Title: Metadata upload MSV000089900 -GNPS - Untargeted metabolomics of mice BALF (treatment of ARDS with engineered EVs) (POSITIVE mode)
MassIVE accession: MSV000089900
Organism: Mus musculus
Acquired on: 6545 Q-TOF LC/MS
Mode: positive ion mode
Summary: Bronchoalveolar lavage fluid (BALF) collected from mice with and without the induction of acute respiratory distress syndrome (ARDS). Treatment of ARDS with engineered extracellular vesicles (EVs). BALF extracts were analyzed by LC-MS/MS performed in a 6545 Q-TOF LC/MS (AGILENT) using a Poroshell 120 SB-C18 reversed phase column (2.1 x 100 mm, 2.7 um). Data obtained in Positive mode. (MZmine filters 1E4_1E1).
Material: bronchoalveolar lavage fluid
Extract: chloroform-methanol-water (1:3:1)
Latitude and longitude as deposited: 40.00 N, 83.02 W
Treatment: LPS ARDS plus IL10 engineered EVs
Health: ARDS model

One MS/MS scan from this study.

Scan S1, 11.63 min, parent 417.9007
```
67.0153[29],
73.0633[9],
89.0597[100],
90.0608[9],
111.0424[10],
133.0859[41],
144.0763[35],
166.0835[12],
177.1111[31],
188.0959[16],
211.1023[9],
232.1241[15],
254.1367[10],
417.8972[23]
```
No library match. Formula: undetermined.
